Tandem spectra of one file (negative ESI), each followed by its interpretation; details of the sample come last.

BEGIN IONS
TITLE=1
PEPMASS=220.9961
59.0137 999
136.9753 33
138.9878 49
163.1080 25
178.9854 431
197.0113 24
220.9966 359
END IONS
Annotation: Neutral losses: C2H2O to 178.9854. Low-mass fragments fit 59.0137 C2H3O2-. Ranked ion formulas (unconfirmed): C7H9O4S2-, score 0.10. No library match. It comes off at 22.6 min. Energy setting: 30.

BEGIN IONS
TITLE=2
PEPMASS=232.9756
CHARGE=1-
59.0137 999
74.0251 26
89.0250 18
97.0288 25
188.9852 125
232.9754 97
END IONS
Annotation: Neutral losses: CO2 to 188.9852. Low-mass fragments fit 59.0137 C2H3O2-. Ranked ion formulas (unconfirmed): C7H5O7S-, score 0.57. Top candidate: [M-H]- of C7H6O7S. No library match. It comes off at 22.6 min. Energy setting: 30.

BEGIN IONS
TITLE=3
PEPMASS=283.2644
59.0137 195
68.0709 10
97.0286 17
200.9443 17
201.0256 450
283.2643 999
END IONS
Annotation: The ion is C18H35O2-. It comes off at 22.7 min. Energy setting: 30.

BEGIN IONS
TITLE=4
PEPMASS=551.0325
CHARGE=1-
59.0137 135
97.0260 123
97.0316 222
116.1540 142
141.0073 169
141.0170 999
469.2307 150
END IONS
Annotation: Probably not a sample metabolite as such: salt cluster ion, C14H21O14Na6-. This scan alone may not settle the call. It comes off at 22.4 min. Energy setting: 30.

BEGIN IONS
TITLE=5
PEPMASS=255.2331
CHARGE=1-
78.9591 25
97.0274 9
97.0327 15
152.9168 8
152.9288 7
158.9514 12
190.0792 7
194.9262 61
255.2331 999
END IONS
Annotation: Ion formula probably C16H31O2-. It comes off at 22.7 min. Energy setting: 30.

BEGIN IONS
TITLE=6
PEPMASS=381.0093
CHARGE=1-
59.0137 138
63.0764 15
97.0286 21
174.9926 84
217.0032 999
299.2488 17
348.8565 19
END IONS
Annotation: Low-mass fragments fit 59.0137 C2H3O2-. Ranked ion formulas (unconfirmed): C9H10N4O11P-, score 0.34. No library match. It comes off at 22.7 min. Energy setting: 30.

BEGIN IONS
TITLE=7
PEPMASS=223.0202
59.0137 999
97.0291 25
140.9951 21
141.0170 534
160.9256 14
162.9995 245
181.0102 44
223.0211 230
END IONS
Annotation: Probably not a sample metabolite as such: salt cluster ion, C6H9O6Na2-. It comes off at 22.7 min. Energy setting: 30.

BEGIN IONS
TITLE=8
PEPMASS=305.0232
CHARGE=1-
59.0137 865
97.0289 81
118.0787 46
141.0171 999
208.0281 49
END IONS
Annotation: Probably not a sample metabolite as such: salt cluster ion, C8H12O8Na3-. It comes off at 22.6 min. Energy setting: 30.

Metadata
Source: Mus musculus
Acquired on: Thermo Q Exactive Plus Orbitrap
Material: Neuro2A cells
Method: negative ionization, reversed phase lipidomics
Time: 48 hours after transfection
Strain: N2A Piezo1 knockout cell line
This injection: chromatography: Reversed phase; Agilent InfinityLab Poroshell 120 EC-C18 (100 x 3mm,2.7um)
Project: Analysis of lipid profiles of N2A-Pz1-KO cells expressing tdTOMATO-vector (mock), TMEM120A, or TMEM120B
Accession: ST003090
